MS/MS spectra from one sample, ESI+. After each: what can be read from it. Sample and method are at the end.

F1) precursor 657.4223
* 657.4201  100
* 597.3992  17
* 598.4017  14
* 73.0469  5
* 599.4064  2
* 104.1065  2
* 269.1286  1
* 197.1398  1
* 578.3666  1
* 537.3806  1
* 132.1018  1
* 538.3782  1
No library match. No formula scored well. Neutral losses: C2H4O2 to 597.3992. Small ions: 104.1065 C5H14NO+. Observed at 8.2 min.

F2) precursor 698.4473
* 698.4473  100 (C37H64NO11+ precursor)
* 536.3931  34 (C31H54NO6+)
* 518.3826  15 (C31H52NO5+)
* 500.3787  5
* 184.0735  3
* 680.4363  3 (C37H62NO10+ loss of H2O)
* 580.0250  3
* 135.0803  3 (C9H11O+)
* 133.1015  2 (C10H13+)
* 260.1239  2
* 135.1168  2 (C10H15+)
* 443.2059  2
* 147.0813  2
* 95.0492  2 (C6H7O+)
* 608.9827  2
* 642.2942  2
* 104.1069  2 (C5H14NO+)
* 147.1168  2 (C11H15+)
Ion formula probably C37H64NO11+. Confidence 0.68. Observed at 8.3 min.

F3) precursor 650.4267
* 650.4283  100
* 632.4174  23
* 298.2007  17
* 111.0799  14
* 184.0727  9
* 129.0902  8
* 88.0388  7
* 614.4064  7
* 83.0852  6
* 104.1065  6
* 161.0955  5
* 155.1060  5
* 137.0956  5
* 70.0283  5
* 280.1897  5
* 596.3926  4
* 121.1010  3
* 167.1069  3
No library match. No formula scored well. Neutral losses: 3 H2O to 596.3926. Small ions: 155.1060 C9H15O2+, 137.0956 C9H13O+, 129.0902 C7H13O2+, 121.1010 C9H13+, 111.0799 C7H11O+, 104.1065 C5H14NO+, 88.0388 C3H6NO2+, 83.0852 C6H11+, 70.0283 C3H4NO+. Possible markers: 104.1065 (choline). Observed at 8.3 min.

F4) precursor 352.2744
* 352.2737  100 (C23H34N3+ precursor)
* 130.1586  61 (C8H20N+)
* 223.1224  21 (C15H15N2+)
* 245.2007  4 (C16H25N2+)
Likely formula C23H33N3 ([M+H]+, ion C23H34N3+). Confidence 0.85. Observed at 8.3 min.

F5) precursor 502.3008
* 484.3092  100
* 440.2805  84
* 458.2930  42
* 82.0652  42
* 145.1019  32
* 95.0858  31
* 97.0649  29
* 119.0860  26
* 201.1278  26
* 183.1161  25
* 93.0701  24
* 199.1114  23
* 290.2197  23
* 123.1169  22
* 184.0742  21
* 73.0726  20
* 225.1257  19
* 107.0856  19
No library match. No formula scored well. Small ions: 123.1169 C9H15+, 107.0856 C8H11+, 97.0649 C6H9O+, 95.0858 C7H11+, 93.0701 C7H9+, 82.0652 C5H8N+. Observed at 8.3 min.

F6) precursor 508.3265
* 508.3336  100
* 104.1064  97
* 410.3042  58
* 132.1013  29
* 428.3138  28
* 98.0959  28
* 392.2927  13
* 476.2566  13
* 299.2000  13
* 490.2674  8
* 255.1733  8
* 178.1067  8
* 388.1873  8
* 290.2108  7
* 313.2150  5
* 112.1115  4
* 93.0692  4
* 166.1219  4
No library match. Tentative formulas, best first: C28H46NO7+ (84% of fragment height). If C28H46NO7+: main product ions: 428.3138 C27H42NO3+, 410.3042 C27H40NO2+, 392.2927 C27H38NO+, 313.2150 C21H29O2+, 299.2000 C20H27O2+, 290.2108 C18H28NO2+, 255.1733 C18H23O+, 178.1067 C7H16NO4+, 166.1219 C10H16NO+, 132.1013 C6H14NO2+, 112.1115 C7H14N+, 104.1064 C5H14NO+, 98.0959 C6H12N+, 93.0692 C7H9+. Observed at 8.3 min.

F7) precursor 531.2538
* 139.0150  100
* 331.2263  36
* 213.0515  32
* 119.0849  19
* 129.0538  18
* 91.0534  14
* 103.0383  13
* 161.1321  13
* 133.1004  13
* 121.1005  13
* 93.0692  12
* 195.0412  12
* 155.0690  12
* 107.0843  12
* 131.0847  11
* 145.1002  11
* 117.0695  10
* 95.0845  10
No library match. No formula scored well. Small ions: 161.1321 C12H17+, 145.1002 C11H13+, 133.1004 C10H13+, 131.0847 C10H11+, 121.1005 C9H13+, 119.0849 C9H11+, 117.0695 C9H9+, 103.0383 C4H7O3+, 95.0845 C7H11+, 93.0692 C7H9+, 91.0534 C7H7+. Observed at 8.4 min.

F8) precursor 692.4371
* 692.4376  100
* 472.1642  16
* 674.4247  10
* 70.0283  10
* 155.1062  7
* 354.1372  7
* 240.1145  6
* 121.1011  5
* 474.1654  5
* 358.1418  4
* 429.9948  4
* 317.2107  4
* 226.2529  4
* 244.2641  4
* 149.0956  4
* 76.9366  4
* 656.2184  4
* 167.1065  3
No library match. No formula scored well. Neutral losses: H2O to 674.4247. Small ions: 167.1065 C10H15O2+, 155.1062 C9H15O2+, 149.0956 C10H13O+, 121.1011 C9H13+, 70.0283 C3H4NO+. Observed at 8.4 min.

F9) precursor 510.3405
* 104.1064  100 (C5H14NO+)
* 510.3387  83 (C28H48NO7+ precursor)
* 132.1013  32 (C6H14NO2+)
* 105.1096  15
* 133.1049  5
* 178.1068  5 (C7H16NO4+)
* 86.0959  3
[M+H]+ of C28H47NO7; probably LDGCC 18:4, CCC=CCC=CCC=CCC=CCCCCC(=O)OCC(O)COC(OCC[N+](C)(C)C)C(=O)[O-] or a near isomer. Confidence 0.77. Observed at 8.5 min.
Ranked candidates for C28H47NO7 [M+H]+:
- 0.77 LDGCC 18:4, CCC=CCC=CCC=CCC=CCCCCC(=O)OCC(O)COC(OCC[N+](C)(C)C)C(=O)[O-]
- 0.23 none of these

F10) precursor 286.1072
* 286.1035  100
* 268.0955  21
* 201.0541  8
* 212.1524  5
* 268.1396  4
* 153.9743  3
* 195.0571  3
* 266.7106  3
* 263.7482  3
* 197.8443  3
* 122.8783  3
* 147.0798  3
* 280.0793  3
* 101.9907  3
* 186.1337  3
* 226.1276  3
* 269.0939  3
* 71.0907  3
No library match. Tentative formulas, best first: C16H16NO4+ (26% of fragment height). The first would be C16H15NO4 as [M+H]+. If C16H16NO4+: peaks explained: 268.0955 C16H14NO3+, 201.0541 C12H9O3+, 147.0798 C10H11O+. Neutral losses: H2O to 268.0955. Observed at 8.5 min.

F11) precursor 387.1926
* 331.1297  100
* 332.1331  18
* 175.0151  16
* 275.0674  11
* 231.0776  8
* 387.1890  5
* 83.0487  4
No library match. Tentative formulas, best first: C19H32O6P+ (80% of fragment height); C24H28NaO3+ (80% of fragment height). If C19H32O6P+: fragments: 331.1297 C15H24O6P+, 275.0674 C11H16O6P+, 231.0776 C10H16O4P+, 175.0151 C6H8O4P+. Neutral losses: C4H8 to 331.1297. Observed at 8.6 min.

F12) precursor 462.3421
* 462.3411  100 (C24H48NO7+ precursor)
* 104.1065  49 (C5H14NO+)
* 132.1014  16 (C6H14NO2+)
* 178.1069  6 (C7H16NO4+)
* 105.1097  3
* 86.0959  2
[M+H]+ of C24H47NO7; a weak lead is LDGCC 14:0, CCCCCCCCCCCCCC(=O)OCC(O)COC(OCC[N+](C)(C)C)C(=O)[O-] or something close to it. Confidence 0.63. Observed at 8.6 min.
Ranked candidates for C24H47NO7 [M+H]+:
- 0.63 LDGCC 14:0, CCCCCCCCCCCCCC(=O)OCC(O)COC(OCC[N+](C)(C)C)C(=O)[O-]
- 0.37 none of these

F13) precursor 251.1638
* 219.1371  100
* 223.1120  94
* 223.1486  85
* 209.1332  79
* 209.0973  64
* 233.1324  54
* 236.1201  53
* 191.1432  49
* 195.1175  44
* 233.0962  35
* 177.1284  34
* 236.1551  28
Ion formula probably C15H23O3+. A better scan would help confirm this. Observed at 8.6 min.

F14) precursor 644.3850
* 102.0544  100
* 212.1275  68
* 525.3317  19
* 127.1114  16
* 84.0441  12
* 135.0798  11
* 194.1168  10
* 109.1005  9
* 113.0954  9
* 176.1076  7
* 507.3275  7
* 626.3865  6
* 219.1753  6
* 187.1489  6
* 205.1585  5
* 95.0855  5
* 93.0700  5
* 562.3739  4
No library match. No formula scored well. Small ions: 135.0798 C9H11O+, 127.1114 C8H15O+, 113.0954 C7H13O+, 109.1005 C8H13+, 102.0544 C4H8NO2+, 95.0855 C7H11+, 93.0700 C7H9+, 84.0441 C4H6NO+. Observed at 8.7 min.

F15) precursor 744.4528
* 105.0694  100 (C8H9+)
* 133.0854  69 (C6H13O3+)
* 89.0592  67 (C4H9O2+)
* 269.1528  50 (C18H21O2+)
* 225.1265  49 (C16H17O+)
* 744.4529  15 (C38H66NO13+ precursor)
* 131.0847  14 (C10H11+)
* 87.0437  14 (C4H7O2+)
* 165.0903  13 (C10H13O2+)
* 177.1122  12 (C8H17O4+)
* 121.0639  10 (C8H9O+)
* 147.0796  5 (C10H11O+)
* 209.1145  5
* 251.1429  4 (C18H19O+)
* 67.0646  4
* 108.8638  3
* 305.2076  3
* 183.1407  3
Likely formula C38H62O13 ([M+NH4]+, ion C38H66NO13+). Confidence 0.88. Observed at 8.7 min.
Ranked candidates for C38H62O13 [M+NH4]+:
- 0.13 CC(c1ccccc1)c1ccc(OCCOCCOCCOCCOCCOCCOCCOCCOCCOCCOCCOCCO)cc1 (in silico)
- 0.04 OCCOCCOCCOCCOCCOCCOCCOCCOCCOCCOCCOCCOc1ccc(CCc2ccccc2)cc1 (in silico)
- 0.83 none of these

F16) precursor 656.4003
* 105.0694  100 (C8H9+)
* 133.0855  55 (C6H13O3+)
* 89.0592  54 (C4H9O2+)
* 269.1528  48 (C18H21O2+)
* 225.1269  45 (C16H17O+)
* 165.0905  18 (C10H13O2+)
* 121.0644  14 (C8H9O+)
* 177.1118  12 (C8H17O4+)
* 131.0851  12 (C10H11+)
* 87.0436  11 (C4H7O2+)
* 656.3920  11 (C34H58NO11+ precursor)
* 638.2924  8
* 147.0804  7 (C10H11O+)
* 184.0722  7
* 107.0694  6 (C4H11O3+)
* 151.0742  6 (C9H11O2+)
* 97.0638  5 (C6H9O+)
* 209.1156  5 (C12H17O3+)
Ion formula probably C34H58NO11+. Confidence 0.74. Observed at 8.7 min.
Ranked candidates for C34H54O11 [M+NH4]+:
- 0.06 CC(c1ccccc1)c1ccc(OCCOCCOCCOCCOCCOCCOCCOCCOCCOCCO)cc1 (in silico)
- 0.05 OCCOCCOCCOCCOCCOCCOCCOCCOCCOCCOc1ccc(CCc2ccccc2)cc1 (in silico)
- 0.89 none of these

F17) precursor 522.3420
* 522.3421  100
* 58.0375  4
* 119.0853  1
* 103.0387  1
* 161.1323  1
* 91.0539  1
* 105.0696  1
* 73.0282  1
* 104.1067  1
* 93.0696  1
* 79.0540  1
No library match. No formula scored well. Small ions: 161.1323 C12H17+, 119.0853 C9H11+, 105.0696 C8H9+, 104.1067 C5H14NO+, 103.0387 C4H7O3+, 93.0696 C7H9+, 91.0539 C7H7+, 79.0540 C6H7+, 73.0282 C3H5O2+. Possible markers: 91.0539 (benzyl or tropylium). Observed at 8.7 min.

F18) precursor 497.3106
* 109.1009  100 (C8H13+)
* 237.1845  54 (C15H25O2+)
* 151.1116  50 (C10H15O+)
* 479.2874  48
* 135.0801  44 (C9H11O+)
* 193.1583  43 (C13H21O+)
* 159.1162  41 (C12H15+)
* 107.0851  36 (C8H11+)
* 123.1168  32 (C9H15+)
* 236.1493  31
* 163.1109  30 (C11H15O+)
* 151.0749  29 (C9H11O2+)
* 203.1056  29 (C13H15O2+)
* 461.2714  28
* 155.0702  28 (C8H11O3+)
* 205.1222  27 (C13H17O2+)
* 213.1271  27 (C15H17O+)
* 121.1004  27 (C9H13+)
Ion formula probably C27H45O8+. Confidence 0.86. Observed at 8.7 min.
Ranked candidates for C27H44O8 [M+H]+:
- 0.25 Pregnanediol glucuronide, CC(O)C1CCC2C3CCC4CC(OC5OC(C(=O)O)C(O)C(O)C5O)CCC4(C)C3CCC12C
- 0.75 none of these

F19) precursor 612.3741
* 121.0644  100 (C8H9O+)
* 105.0694  91 (C8H9+)
* 89.0593  85 (C4H9O2+)
* 133.0855  79 (C6H13O3+)
* 269.1529  44 (C18H21O2+)
* 147.0800  30 (C10H11O+)
* 165.0906  30 (C10H13O2+)
* 131.0849  18 (C10H11+)
* 177.1115  18 (C8H17O4+)
* 149.0952  18 (C10H13O+)
* 87.0436  15 (C4H7O2+)
* 225.1270  13 (C16H17O+)
* 223.1127  12
* 209.1176  12
* 184.0738  12
* 104.1071  12
* 107.0702  9 (C4H11O3+)
* 251.1439  9
Likely formula C32H50O10 ([M+NH4]+, ion C32H54NO10+). Confidence 0.88. Observed at 8.8 min.
Ranked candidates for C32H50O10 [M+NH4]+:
- 0.09 CC(c1ccccc1)c1ccc(OCCOCCOCCOCCOCCOCCOCCOCCOCCO)cc1 (in silico)
- 0.03 OCCOCCOCCOCCOCCOCCOCCOCCOCCOc1ccccc1CCc1ccccc1 (in silico)
- 0.88 none of these

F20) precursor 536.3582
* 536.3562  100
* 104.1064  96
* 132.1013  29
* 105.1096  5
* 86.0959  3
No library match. Tentative formulas, best first: C30H50NO7+ (83% of fragment height). The first would be C30H49NO7 as [M+H]+. If C30H50NO7+: main product ions: 132.1013 C6H14NO2+, 104.1064 C5H14NO+. Observed at 8.9 min.

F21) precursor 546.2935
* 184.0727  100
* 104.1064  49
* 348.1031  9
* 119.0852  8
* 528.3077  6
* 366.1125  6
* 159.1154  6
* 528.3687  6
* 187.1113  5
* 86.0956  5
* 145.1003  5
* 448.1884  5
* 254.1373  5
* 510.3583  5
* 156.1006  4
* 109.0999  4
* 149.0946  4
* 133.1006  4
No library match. No formula scored well. Small ions: 119.0852 C9H11+, 104.1064 C5H14NO+. Possible markers: 104.1064 (choline). Observed at 8.9 min.

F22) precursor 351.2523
* 259.2052  100 (C18H27O+ loss of C3H8O3)
* 161.1322  50 (C12H17+)
* 351.2530  49 (C21H35O4+ precursor)
* 241.1947  33 (C18H25+)
* 175.1479  24 (C13H19+)
* 147.1165  20 (C11H15+)
* 260.2086  18
* 231.2103  14 (C17H27+)
* 149.1321  12 (C11H17+)
* 163.1478  11 (C12H19+)
* 121.1008  10 (C9H13+)
* 135.1165  9 (C10H15+)
* 159.1165  9 (C12H15+)
* 133.1009  8 (C10H13+)
* 173.1322  8 (C13H17+)
* 119.0851  7 (C9H11+)
* 242.1980  7
* 185.1321  6 (C14H17+)
Likely the lipid MG 18:4 (C21H34O4, [M+H]+). Confidence 0.73. Observed at 9.0 min.

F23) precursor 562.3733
* 104.1065  100 (C5H14NO+)
* 132.1015  32 (C6H14NO2+)
* 562.3719  26 (C32H52NO7+ precursor)
* 105.1097  15
* 178.1070  9 (C7H16NO4+)
* 133.1049  6
* 86.0960  3
[M+H]+ of C32H51NO7; probably LDGCC 22:6, CCC=CCC=CCC=CCC=CCC=CCC=CCCC(=O)OCC(O)COC(OCC[N+](C)(C)C)C(=O)[O-] or a near isomer. Confidence 0.80. Observed at 9.0 min.
Ranked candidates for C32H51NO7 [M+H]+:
- 0.80 LDGCC 22:6, CCC=CCC=CCC=CCC=CCC=CCC=CCCC(=O)OCC(O)COC(OCC[N+](C)(C)C)C(=O)[O-]
- 0.20 none of these

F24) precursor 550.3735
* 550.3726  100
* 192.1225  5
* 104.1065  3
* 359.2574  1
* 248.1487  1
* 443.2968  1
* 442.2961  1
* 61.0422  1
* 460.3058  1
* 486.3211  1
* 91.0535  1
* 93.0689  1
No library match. No formula scored well. Small ions: 104.1065 C5H14NO+, 91.0535 C7H7+. Possible markers: 104.1065 (choline). Observed at 9.0 min.

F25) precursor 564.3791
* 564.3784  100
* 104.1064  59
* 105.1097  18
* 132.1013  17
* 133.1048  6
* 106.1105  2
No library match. No formula scored well. Small ions: 132.1013 C6H14NO2+, 104.1064 C5H14NO+. Possible markers: 104.1064 (choline). Observed at 9.1 min.

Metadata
Source given for the study: environmental samples
Acquired on: LTQ Orbitrap Elite
Preparation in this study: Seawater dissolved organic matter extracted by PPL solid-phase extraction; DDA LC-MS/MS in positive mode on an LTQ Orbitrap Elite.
Setting: coastal pier, diel sampling
Extract: PPL solid-phase extraction
Method: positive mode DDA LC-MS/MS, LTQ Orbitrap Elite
Material: seawater dissolved organic matter
Dataset: Scripps Diel Pier Study 2022 DOM Positive Mode
Keywords: DOM, Non-targeted LC-MS/MS, marine, diel
